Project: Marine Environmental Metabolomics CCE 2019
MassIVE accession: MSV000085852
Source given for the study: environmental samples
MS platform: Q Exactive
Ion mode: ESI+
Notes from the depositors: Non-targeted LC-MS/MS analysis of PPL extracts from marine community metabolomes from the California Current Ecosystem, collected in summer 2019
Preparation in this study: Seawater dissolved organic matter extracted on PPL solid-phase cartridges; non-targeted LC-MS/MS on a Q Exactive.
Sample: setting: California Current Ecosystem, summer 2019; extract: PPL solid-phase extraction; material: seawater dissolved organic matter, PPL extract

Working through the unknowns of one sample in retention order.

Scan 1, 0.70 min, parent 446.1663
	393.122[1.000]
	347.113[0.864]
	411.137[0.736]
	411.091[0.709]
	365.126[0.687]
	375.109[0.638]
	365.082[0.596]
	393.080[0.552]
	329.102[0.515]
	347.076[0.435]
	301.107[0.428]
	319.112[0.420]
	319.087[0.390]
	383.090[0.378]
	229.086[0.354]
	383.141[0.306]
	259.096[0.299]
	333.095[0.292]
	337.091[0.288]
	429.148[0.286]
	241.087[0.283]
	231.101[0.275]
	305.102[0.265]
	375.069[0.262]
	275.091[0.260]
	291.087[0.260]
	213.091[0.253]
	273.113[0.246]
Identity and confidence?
Tentative composition C19H28NO11+. Another ion of the same compound would help confirm this.

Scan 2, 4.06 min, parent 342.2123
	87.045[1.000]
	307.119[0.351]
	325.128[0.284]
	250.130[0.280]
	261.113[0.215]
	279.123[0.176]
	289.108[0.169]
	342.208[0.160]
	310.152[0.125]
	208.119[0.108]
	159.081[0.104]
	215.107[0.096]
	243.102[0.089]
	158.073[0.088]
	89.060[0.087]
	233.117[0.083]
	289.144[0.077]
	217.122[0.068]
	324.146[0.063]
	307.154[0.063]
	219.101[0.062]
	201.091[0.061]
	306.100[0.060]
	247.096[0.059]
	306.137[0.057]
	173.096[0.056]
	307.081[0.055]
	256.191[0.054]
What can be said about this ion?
Likely formula C14H28O8 ([M+NH4]+, ion C14H32NO8+).

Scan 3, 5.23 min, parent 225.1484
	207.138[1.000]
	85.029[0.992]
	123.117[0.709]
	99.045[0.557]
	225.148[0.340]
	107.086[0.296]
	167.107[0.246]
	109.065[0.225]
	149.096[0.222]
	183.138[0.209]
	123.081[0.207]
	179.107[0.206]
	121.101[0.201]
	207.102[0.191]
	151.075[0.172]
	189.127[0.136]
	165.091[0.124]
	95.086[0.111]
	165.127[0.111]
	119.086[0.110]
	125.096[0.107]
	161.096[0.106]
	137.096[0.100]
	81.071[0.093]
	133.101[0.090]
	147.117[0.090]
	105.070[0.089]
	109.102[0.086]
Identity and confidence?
Likely formula C13H20O3 ([M+H]+, ion C13H21O3+).
Peak formulas, by exact mass: m/z 81.071 C6H9+; m/z 85.029 C4H5O2+; m/z 95.086 C7H11+; m/z 99.045 C5H7O2+; m/z 105.070 C8H9+; m/z 107.086 C8H11+; m/z 109.065 C7H9O+; m/z 109.102 C8H13+; m/z 119.086 C9H11+; m/z 123.081 C8H11O+; m/z 123.117 C9H15+; m/z 125.096 C8H13O+; m/z 137.096 C9H13O+; m/z 147.117 C11H15+; m/z 149.096 C10H13O+; m/z 151.075 C9H11O2+; m/z 161.096 C11H13O+; m/z 165.091 C10H13O2+; m/z 165.127 C11H17O+; m/z 167.107 C10H15O2+; m/z 179.107 C11H15O2+; m/z 183.138 C11H19O2+; m/z 189.127 C13H17O+; m/z 207.138 C13H19O2+; m/z 225.148 C13H21O3+ (precursor)

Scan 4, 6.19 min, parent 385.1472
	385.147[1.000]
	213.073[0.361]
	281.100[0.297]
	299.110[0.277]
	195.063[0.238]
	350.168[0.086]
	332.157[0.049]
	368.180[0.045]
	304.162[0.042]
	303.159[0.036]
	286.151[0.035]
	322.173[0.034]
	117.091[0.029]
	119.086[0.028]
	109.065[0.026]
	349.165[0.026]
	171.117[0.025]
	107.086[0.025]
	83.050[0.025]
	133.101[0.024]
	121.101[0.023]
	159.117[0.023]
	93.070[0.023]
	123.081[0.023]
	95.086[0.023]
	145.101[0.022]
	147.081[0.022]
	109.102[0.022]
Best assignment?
Likely formula C16H26O9 ([M+Na]+, ion C16H26NaO9+).

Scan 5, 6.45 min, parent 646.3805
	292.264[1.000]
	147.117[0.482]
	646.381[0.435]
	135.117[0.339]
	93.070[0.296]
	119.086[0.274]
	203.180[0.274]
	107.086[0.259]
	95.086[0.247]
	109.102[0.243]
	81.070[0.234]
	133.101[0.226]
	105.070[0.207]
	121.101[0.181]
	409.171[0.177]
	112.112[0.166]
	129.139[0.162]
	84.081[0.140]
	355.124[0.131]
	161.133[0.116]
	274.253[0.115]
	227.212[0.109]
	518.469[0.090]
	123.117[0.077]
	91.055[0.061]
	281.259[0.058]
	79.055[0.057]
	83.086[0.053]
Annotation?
Low-mass fragments fit 161.133 C12H17+, 147.117 C11H15+, 135.117 C10H15+, 129.139 C7H17N2+, 123.117 C9H15+, 119.086 C9H11+, 112.112 C7H14N+, 109.102 C8H13+, 107.086 C8H11+, 105.070 C8H9+, 95.086 C7H11+, 93.070 C7H9+, 91.055 C7H7+, 84.081 C5H10N+, 83.086 C6H11+, 81.070 C6H9+, 79.055 C6H7+.

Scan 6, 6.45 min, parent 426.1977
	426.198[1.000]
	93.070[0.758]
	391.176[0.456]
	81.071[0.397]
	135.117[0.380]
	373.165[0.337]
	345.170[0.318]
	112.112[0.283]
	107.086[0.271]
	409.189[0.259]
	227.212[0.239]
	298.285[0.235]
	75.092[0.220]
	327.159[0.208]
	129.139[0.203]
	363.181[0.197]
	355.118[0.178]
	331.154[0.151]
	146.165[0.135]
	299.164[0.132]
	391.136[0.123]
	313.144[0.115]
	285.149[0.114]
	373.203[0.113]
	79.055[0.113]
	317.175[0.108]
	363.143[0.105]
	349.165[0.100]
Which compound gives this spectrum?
Low-mass fragments fit 146.165 C7H20N3+, 135.117 C10H15+, 129.139 C7H17N2+, 112.112 C7H14N+, 107.086 C8H11+, 93.070 C7H9+, 81.071 C6H9+, 79.055 C6H7+, 75.092 C3H11N2+.

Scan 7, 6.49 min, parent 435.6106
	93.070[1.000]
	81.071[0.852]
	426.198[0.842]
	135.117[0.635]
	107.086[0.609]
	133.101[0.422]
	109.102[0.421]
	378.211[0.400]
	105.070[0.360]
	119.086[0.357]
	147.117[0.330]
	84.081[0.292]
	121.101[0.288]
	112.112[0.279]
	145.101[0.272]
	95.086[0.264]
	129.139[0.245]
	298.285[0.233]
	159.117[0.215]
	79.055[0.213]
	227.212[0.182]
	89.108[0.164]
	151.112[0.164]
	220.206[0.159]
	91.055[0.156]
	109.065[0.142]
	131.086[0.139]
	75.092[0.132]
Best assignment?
Low-mass fragments fit 151.112 C10H15O+, 147.117 C11H15+, 135.117 C10H15+, 131.086 C10H11+, 129.139 C7H17N2+, 119.086 C9H11+, 112.112 C7H14N+, 109.102 C8H13+, 109.065 C7H9O+, 107.086 C8H11+, 105.070 C8H9+, 95.086 C7H11+, 93.070 C7H9+, 91.055 C7H7+, 89.108 C4H13N2+, 84.081 C5H10N+, 81.071 C6H9+, 79.055 C6H7+, 75.092 C3H11N2+.

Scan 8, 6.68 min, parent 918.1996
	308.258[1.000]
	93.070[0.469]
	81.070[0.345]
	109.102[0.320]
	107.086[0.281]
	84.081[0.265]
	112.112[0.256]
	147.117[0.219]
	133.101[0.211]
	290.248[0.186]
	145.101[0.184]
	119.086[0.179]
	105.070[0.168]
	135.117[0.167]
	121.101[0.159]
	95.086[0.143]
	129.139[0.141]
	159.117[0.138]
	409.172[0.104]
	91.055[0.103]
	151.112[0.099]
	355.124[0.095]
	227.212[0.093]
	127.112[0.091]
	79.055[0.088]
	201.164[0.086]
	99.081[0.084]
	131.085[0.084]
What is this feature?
Low-mass fragments fit 151.112 C10H15O+, 147.117 C11H15+, 135.117 C10H15+, 131.085 C10H11+, 129.139 C7H17N2+, 127.112 C8H15O+, 119.086 C9H11+, 112.112 C7H14N+, 109.102 C8H13+, 107.086 C8H11+, 105.070 C8H9+, 99.081 C6H11O+, 95.086 C7H11+, 93.070 C7H9+, 91.055 C7H7+, 84.081 C5H10N+, 81.070 C6H9+, 79.055 C6H7+.

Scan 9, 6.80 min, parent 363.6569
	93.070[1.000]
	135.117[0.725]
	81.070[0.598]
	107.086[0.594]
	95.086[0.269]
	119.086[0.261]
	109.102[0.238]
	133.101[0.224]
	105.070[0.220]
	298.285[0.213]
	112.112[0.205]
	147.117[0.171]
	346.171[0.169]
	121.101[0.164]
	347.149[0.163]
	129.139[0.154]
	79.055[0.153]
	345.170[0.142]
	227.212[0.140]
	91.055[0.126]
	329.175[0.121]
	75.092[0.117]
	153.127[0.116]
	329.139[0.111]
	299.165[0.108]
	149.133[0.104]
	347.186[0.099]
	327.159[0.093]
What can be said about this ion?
Low-mass fragments fit 153.127 C10H17O+, 149.133 C11H17+, 147.117 C11H15+, 135.117 C10H15+, 129.139 C7H17N2+, 119.086 C9H11+, 112.112 C7H14N+, 109.102 C8H13+, 107.086 C8H11+, 105.070 C8H9+, 95.086 C7H11+, 93.070 C7H9+, 91.055 C7H7+, 81.070 C6H9+, 79.055 C6H7+, 75.092 C3H11N2+.

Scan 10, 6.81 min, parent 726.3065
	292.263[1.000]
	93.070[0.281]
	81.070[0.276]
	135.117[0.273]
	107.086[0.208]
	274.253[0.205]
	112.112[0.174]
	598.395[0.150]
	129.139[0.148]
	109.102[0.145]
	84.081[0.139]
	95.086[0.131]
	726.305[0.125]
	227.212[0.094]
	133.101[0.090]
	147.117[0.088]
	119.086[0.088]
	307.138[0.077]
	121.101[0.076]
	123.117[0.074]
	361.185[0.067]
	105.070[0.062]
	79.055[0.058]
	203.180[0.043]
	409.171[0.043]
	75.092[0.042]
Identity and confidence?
Low-mass fragments fit 135.117 C10H15+, 129.139 C7H17N2+, 123.117 C9H15+, 119.086 C9H11+, 112.112 C7H14N+, 109.102 C8H13+, 107.086 C8H11+, 105.070 C8H9+, 95.086 C7H11+, 93.070 C7H9+, 84.081 C5H10N+, 81.070 C6H9+, 79.055 C6H7+.

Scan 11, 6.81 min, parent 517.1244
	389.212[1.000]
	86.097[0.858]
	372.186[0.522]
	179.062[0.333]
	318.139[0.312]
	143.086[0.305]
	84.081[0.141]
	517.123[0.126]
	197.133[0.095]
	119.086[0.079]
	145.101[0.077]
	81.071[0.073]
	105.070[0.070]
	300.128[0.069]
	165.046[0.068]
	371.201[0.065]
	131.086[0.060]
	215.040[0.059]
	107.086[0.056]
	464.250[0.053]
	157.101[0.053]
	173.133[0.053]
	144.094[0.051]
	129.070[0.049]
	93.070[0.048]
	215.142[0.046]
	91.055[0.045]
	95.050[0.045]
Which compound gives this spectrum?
Low-mass fragments fit 173.133 C13H17+, 157.101 C12H13+, 143.086 C11H11+, 131.086 C10H11+, 119.086 C9H11+, 107.086 C8H11+, 105.070 C8H9+, 86.097 C5H12N+, 84.081 C5H10N+, 81.071 C6H9+.

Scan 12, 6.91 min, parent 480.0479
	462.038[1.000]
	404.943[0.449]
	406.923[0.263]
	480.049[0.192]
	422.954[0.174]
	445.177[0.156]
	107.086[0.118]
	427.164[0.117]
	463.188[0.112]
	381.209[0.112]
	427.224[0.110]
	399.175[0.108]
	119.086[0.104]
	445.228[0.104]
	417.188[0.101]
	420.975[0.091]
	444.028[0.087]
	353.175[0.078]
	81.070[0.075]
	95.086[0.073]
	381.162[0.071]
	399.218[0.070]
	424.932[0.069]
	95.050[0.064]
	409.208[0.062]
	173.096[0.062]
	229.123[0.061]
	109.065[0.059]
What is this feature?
Precursor loses H2O to 462.038. Low-mass fragments fit 119.086 C9H11+, 109.065 C7H9O+, 107.086 C8H11+, 95.086 C7H11+, 95.050 C6H7O+, 81.070 C6H9+. Candidate ion formulas, none certain: C24H15ClNO8+ 0.35.

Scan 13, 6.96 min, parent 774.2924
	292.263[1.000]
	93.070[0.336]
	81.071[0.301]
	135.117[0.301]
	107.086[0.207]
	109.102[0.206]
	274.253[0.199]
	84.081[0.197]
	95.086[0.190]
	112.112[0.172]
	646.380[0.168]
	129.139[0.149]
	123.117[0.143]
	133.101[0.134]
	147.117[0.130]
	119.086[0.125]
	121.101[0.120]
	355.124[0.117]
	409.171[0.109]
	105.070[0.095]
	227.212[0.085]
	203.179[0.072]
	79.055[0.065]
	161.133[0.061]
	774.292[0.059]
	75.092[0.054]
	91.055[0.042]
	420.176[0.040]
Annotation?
Low-mass fragments fit 147.117 C11H15+, 135.117 C10H15+, 129.139 C7H17N2+, 123.117 C9H15+, 119.086 C9H11+, 112.112 C7H14N+, 109.102 C8H13+, 107.086 C8H11+, 105.070 C8H9+, 95.086 C7H11+, 93.070 C7H9+, 84.081 C5H10N+, 81.071 C6H9+, 79.055 C6H7+, 75.092 C3H11N2+.

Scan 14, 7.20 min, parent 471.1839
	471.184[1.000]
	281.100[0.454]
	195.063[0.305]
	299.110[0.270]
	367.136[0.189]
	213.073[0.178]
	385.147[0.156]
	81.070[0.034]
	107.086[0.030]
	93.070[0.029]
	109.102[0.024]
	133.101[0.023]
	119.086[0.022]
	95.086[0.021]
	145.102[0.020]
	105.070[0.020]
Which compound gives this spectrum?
The ion is C20H32NaO11+.

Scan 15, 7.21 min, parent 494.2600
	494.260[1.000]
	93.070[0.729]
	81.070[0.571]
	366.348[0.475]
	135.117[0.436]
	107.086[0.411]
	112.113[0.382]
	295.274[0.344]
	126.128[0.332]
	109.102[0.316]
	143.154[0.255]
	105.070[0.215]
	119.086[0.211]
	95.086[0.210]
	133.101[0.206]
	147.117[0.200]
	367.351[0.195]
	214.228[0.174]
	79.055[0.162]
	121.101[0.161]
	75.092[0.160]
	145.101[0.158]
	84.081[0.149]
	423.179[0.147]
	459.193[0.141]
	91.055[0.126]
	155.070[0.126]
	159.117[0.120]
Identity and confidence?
Tentative composition C22H40NO11+. This spectrum alone may not be enough to confirm it.
Peak formulas, by exact mass: m/z 79.055 C6H7+; m/z 81.070 C6H9+; m/z 91.055 C7H7+; m/z 93.070 C7H9+; m/z 95.086 C7H11+; m/z 105.070 C8H9+; m/z 107.086 C8H11+; m/z 109.102 C8H13+; m/z 119.086 C9H11+; m/z 135.117 C10H15+; m/z 147.117 C11H15+; m/z 155.070 C8H11O3+; m/z 159.117 C12H15+; m/z 494.260 C22H40NO11+ (precursor)

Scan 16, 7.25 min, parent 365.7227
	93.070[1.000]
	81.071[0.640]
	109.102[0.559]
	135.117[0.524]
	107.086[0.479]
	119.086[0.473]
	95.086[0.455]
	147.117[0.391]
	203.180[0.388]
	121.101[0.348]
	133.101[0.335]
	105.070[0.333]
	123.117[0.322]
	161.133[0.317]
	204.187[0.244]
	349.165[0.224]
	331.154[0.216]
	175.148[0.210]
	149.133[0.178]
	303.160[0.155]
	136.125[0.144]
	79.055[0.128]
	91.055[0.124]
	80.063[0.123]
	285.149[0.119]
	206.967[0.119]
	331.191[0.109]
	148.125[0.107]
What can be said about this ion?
Low-mass fragments fit 161.133 C12H17+, 149.133 C11H17+, 147.117 C11H15+, 135.117 C10H15+, 123.117 C9H15+, 119.086 C9H11+, 109.102 C8H13+, 107.086 C8H11+, 105.070 C8H9+, 95.086 C7H11+, 93.070 C7H9+, 91.055 C7H7+, 81.071 C6H9+, 79.055 C6H7+.

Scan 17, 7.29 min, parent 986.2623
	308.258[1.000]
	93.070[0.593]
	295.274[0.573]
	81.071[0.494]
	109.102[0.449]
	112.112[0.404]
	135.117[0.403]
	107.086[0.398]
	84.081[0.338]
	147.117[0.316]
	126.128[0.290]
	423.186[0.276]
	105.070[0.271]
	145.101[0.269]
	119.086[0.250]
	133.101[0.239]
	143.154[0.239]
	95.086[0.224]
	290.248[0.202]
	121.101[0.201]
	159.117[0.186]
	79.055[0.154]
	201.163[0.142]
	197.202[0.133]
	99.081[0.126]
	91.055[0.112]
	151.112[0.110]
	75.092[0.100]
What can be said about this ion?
Low-mass fragments fit 159.117 C12H15+, 151.112 C10H15O+, 143.154 C8H19N2+, 135.117 C10H15+, 126.128 C8H16N+, 119.086 C9H11+, 112.112 C7H14N+, 109.102 C8H13+, 107.086 C8H11+, 105.070 C8H9+, 99.081 C6H11O+, 95.086 C7H11+, 93.070 C7H9+, 91.055 C7H7+, 84.081 C5H10N+, 81.071 C6H9+, 75.092 C3H11N2+.

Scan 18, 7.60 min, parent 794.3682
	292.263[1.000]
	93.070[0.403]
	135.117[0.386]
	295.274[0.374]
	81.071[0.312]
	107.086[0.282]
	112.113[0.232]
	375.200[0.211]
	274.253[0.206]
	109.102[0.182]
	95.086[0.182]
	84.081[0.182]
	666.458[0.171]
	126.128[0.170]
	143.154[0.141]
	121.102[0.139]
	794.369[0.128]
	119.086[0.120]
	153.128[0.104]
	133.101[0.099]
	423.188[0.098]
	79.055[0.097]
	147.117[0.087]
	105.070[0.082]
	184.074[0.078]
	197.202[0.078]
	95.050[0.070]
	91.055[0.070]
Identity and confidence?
Low-mass fragments fit 153.128 C10H17O+, 147.117 C11H15+, 135.117 C10H15+, 126.128 C8H16N+, 119.086 C9H11+, 112.113 C7H14N+, 109.102 C8H13+, 107.086 C8H11+, 105.070 C8H9+, 95.086 C7H11+, 95.050 C6H7O+, 93.070 C7H9+, 91.055 C7H7+, 84.081 C5H10N+, 81.071 C6H9+, 79.055 C6H7+.

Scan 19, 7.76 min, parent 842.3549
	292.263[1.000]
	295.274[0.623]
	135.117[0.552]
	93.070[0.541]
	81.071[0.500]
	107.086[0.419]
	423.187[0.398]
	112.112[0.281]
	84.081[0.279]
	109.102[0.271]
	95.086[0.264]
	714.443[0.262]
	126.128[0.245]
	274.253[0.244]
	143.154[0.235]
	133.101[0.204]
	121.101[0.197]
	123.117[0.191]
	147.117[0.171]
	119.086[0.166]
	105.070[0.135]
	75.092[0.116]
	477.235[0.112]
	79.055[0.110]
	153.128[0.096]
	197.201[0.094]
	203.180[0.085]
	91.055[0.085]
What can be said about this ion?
Low-mass fragments fit 153.128 C10H17O+, 147.117 C11H15+, 143.154 C8H19N2+, 135.117 C10H15+, 126.128 C8H16N+, 123.117 C9H15+, 119.086 C9H11+, 112.112 C7H14N+, 109.102 C8H13+, 107.086 C8H11+, 105.070 C8H9+, 95.086 C7H11+, 93.070 C7H9+, 91.055 C7H7+, 84.081 C5H10N+, 81.071 C6H9+, 79.055 C6H7+, 75.092 C3H11N2+.
